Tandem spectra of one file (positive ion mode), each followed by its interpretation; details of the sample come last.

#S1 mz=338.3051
145.0982 6%
147.1160 100% <C11H15+ (loss of C10H25NO2)>
149.1316 42% <C11H17+ (loss of C10H23NO2)>
151.1115 27% <C10H15O+ (loss of C11H25NO)>
151.1472 17% <C11H19+ (loss of C10H21NO2)>
153.1273 10% <C10H17O+ (loss of C11H23NO)>
161.1311 71%
163.1479 39% <C12H19+ (loss of C9H21NO2)>
165.1275 35% <C11H17O+ (loss of C10H23NO)>
165.1621 15%
167.1420 7% <C11H19O+ (loss of C10H21NO)>
175.1471 52% <C13H19+ (loss of C8H21NO2)>
177.1644 15% <C13H21+ (loss of C8H19NO2)>
179.1430 18% <C12H19O+ (loss of C9H21NO)>
179.1792 11% <C13H23+ (loss of C8H17NO2)>
181.1591 13% <C12H21O+ (loss of C9H19NO)>
189.1637 27%
191.1779 6%
193.1576 18% <C13H21O+ (loss of C8H19NO)>
195.1754 6%
203.1806 13%
205.1940 5% <C15H25+ (loss of C6H15NO2)>
207.1740 12% <C14H23O+ (loss of C7H17NO)>
209.0800 5%
219.2112 18% <C16H27+ (loss of C5H13NO2)>
245.2267 72% <C18H29+ (loss of C3H11NO2)>
249.1319 5%
263.2361 27% <C18H31O+ (loss of C3H9NO)>
Which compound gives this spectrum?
Ion formula probably C21H40NO2+. It comes off at 276 s.

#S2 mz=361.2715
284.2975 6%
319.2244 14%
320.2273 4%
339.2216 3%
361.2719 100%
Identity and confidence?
Ion formula probably C21H38NaO3+. It comes off at 287 s.

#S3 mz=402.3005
145.0833 70%
146.0854 5%
148.0735 4%
149.0345 3%
149.1297 10%
153.1260 6%
155.1052 5%
163.1449 4%
164.0340 100% <C8H6NO3+>
165.0355 8%
192.0674 6%
206.0813 11% <C11H12NO3+ (loss of C14H28)>
220.0963 21% <C12H14NO3+ (loss of C13H26)>
221.1015 3%
234.1120 22% <C13H16NO3+ (loss of C12H24)>
235.1164 4%
247.2411 6% <C18H31+ (loss of C7H9NO3)>
248.1296 12%
256.2613 4%
262.1440 7% <C15H20NO3+ (loss of C10H20)>
265.2566 6%
276.1555 4%
290.1755 6% <C17H24NO3+ (loss of C8H16)>
304.1906 5% <C18H26NO3+ (loss of C7H14)>
318.2036 4%
364.2902 5%
382.3069 5%
402.2997 18% <C25H40NO3+ (precursor)>
Identity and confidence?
Ion formula probably C25H40NO3+. It comes off at 294 s.

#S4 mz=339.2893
147.1169 9% <C11H15+ (loss of C10H24O3)>
149.0958 3%
149.1319 12% <C11H17+ (loss of C10H22O3)>
151.1474 6% <C11H19+ (loss of C10H20O3)>
153.1269 26% <C10H17O+ (loss of C11H22O2)>
154.1304 4%
161.1316 5% <C12H17+ (loss of C9H22O3)>
163.1117 3%
163.1476 6% <C12H19+ (loss of C9H20O3)>
165.1264 3%
167.1428 5% <C11H19O+ (loss of C10H20O2)>
169.1216 10% <C10H17O2+ (loss of C11H22O)>
169.1576 30% <C11H21O+ (loss of C10H18O2)>
170.1631 4%
175.1462 3%
177.1618 3%
181.1579 4%
183.1374 100% <C11H19O2+ (loss of C10H20O)>
184.1418 11%
233.2266 10% <C17H29+ (loss of C4H10O3)>
243.2090 3%
245.2275 5%
251.2367 28% <C17H31O+ (loss of C4H8O2)>
252.2406 4%
261.2218 8% <C18H29O+ (loss of C3H10O2)>
263.2373 3%
279.2314 13% <C18H31O2+ (loss of C3H8O)>
280.2345 3%
Which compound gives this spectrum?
Ion C21H39O3+, likely [M+H]+ of C21H38O3; structure open. It comes off at 295 s.

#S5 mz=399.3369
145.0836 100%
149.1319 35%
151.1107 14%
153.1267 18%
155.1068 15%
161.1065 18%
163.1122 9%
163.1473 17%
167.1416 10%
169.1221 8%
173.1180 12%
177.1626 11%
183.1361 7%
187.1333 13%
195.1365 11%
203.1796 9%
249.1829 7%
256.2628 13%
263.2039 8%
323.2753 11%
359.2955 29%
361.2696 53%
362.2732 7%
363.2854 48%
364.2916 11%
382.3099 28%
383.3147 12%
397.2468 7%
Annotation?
Mass differences fit NH3 to 382.3099. Low-mass fragments fit 169.1221 C10H17O2+, 163.1473 C12H19+, 161.1065 C10H13N2+, 155.1068 C9H15O2+, 149.1319 C11H17+. It comes off at 296 s.

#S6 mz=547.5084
147.1156 7% <C11H15+>
149.1304 13%
150.1368 5%
151.1469 14% <C11H19+>
161.1319 7% <C12H17+>
163.1478 12% <C12H19+>
165.1632 6% <C12H21+>
173.1317 6% <C13H17+>
175.1473 7% <C13H19+>
177.1642 6% <C13H21+>
189.1636 7% <C14H21+>
205.1936 8%
219.2107 7% <C16H27+>
247.2424 17% <C18H31+>
263.2357 9% <C18H31O+>
265.2533 45%
266.2569 7%
293.2454 5%
309.2803 24%
310.2784 6%
417.4074 9% <C29H53O+ (loss of C7H14O2)>
431.3861 6% <C29H51O2+ (loss of C7H16O)>
511.4861 17% <C36H63O+ (loss of 2 H2O)>
512.4927 8%
529.4962 100% <C36H65O2+ (loss of H2O)>
530.5012 42%
531.5051 8%
547.5052 14% <C36H67O3+ (precursor)>
What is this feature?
Ion C36H67O3+, likely [M+H]+ of C36H66O3; structure open. It comes off at 299 s.

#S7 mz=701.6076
149.1323 13% <C11H17+>
151.1106 3%
163.1476 8% <C12H19+>
169.1205 4%
177.1632 8% <C13H21+>
181.1218 4%
189.1632 3%
195.1375 11% <C12H19O2+>
203.1787 4% <C15H23+>
205.1595 3%
209.1528 8% <C13H21O2+>
217.1959 6%
223.1684 4%
235.1684 3%
237.1840 4% <C15H25O2+>
245.2259 7% <C18H29+>
246.2285 3%
249.1848 10% <C16H25O2+>
263.1991 7% <C17H27O2+>
263.2384 5%
323.2726 17% <C24H35+>
324.2774 4%
341.2836 21% <C24H37O+>
342.2838 4%
359.2945 100% <C24H39O2+>
360.2973 25%
401.3406 13% <C27H45O2+>
402.3474 3%
Identity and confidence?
Ion formula probably C45H81O5+. It comes off at 299 s.

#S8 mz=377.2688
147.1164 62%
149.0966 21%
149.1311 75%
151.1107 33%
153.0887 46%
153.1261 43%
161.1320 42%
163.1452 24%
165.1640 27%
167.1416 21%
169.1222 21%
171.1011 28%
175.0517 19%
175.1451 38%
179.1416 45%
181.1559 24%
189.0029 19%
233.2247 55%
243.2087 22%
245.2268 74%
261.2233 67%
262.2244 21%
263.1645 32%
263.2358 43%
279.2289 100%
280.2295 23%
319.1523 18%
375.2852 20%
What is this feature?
Composition C23H37O4+; not identified further. It comes off at 300 s.

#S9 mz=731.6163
195.0993 7% <C9H16NaO3+>
197.0752 6%
209.0819 9%
219.2112 5% <C16H27+>
235.1302 4%
255.1124 4%
255.2326 5%
357.1564 4%
361.2726 11% <C23H37O3+>
362.2726 5%
363.2877 23%
365.3021 30% <C21H42NaO3+>
366.3032 7%
373.2690 4%
377.2642 9% <C21H38NaO4+>
377.2981 9%
385.2365 8%
386.2306 4%
390.2978 100%
391.2964 24%
392.3118 38%
393.2149 6%
393.3010 30%
394.3025 8%
397.2468 4%
399.2622 4%
421.3182 12%
423.3123 9%
Best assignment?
Ion formula probably C44H84NaO6+. Another ion of the same compound would help confirm this. It comes off at 303 s.

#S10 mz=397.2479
149.1303 2%
221.1156 2%
235.1308 10% <C12H20NaO3+ (loss of C9H19Cl)>
319.2228 10% <C18H32NaO3+ (loss of C3H7Cl)>
327.2278 4%
361.2717 100% <C21H38NaO3+ (loss of HCl)>
362.2761 22%
363.2789 3%
397.2484 6% <C21H39ClNaO3+ (precursor)>
Annotation?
Ion C21H39ClNaO3+, likely [M+Na]+ of C21H39ClO3; structure open. It comes off at 307 s.

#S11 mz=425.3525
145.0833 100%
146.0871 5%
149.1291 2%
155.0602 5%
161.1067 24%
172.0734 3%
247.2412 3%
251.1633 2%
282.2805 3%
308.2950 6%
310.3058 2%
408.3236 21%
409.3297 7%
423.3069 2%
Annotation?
Mass differences fit NH3 to 408.3236. Low-mass fragments fit 161.1067 C10H13N2+. It comes off at 316 s.

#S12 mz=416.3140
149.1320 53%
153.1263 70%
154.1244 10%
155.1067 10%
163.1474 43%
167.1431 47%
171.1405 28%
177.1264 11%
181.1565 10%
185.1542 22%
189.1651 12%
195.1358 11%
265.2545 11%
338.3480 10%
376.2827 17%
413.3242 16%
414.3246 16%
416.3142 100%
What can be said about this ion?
Low-mass fragments fit 167.1431 C11H19O+, 163.1474 C12H19+, 155.1067 C9H15O2+, 149.1320 C11H17+. It comes off at 322 s.

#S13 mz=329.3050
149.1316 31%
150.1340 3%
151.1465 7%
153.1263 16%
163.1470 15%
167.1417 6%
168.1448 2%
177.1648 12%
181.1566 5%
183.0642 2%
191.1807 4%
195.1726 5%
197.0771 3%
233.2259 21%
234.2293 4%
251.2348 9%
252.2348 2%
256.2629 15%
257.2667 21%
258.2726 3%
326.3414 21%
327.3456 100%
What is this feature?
Ion formula probably C20H41O3+. A better scan would help confirm this. Much of the strong signal is not assigned to this ion. It comes off at 327 s.

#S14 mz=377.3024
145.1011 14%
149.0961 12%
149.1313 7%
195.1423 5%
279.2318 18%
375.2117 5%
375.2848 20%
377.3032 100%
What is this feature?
Low-mass fragments fit 149.0961 C10H13O+, 145.1011 C11H13+. Candidate ion formulas, none certain: C19H41N2O5+ (score 0.09, explains 69%). It comes off at 330 s.

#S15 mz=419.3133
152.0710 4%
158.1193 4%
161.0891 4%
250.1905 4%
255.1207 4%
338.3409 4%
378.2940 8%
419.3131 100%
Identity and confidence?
Composition C24H44NaO4+; not identified further. Another ion of the same compound would help confirm this. It comes off at 339 s.

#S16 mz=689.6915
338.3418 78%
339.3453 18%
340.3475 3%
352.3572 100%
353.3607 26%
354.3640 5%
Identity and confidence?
Candidate ion formulas, none certain: C45H89N2O2+ (score 0.39, explains 55%). It comes off at 345 s.

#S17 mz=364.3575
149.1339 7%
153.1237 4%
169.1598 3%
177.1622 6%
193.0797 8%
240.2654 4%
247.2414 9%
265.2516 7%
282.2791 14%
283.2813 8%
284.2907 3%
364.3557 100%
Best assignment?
Ion formula probably C24H46NO+. It comes off at 348 s.

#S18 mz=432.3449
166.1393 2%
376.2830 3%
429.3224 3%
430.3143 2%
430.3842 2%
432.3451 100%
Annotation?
Ion formula probably C25H47NNaO3+. Another ion of the same compound would help confirm this. It comes off at 351 s.

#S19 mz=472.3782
149.0584 10% <C9H9O2+>
149.1292 2%
155.1063 4% <C9H15O2+>
166.0856 100% <C9H12NO2+>
167.0889 17%
208.1331 18% <C12H18NO2+>
384.3296 2%
469.3885 8%
470.3883 2%
What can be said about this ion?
Ion formula probably C30H50NO3+. It comes off at 355 s.

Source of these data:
Instrument: maXis
Study design: Synthetic mixtures of acyl esters were made by esterification with fatty acids of different chain lengths and analysed by LC-MS/MS to create reference MS/MS spectra. These spectra support reverse metabolomics searches of public data. No biological comparison is designed.
Run type: standard
Method: LC-MS/MS, maXis Q-ToF, positive mode
Material: synthetic acyl ester mixture with fatty acid C18:1
Project: Synthetic mixtures of acyl esters
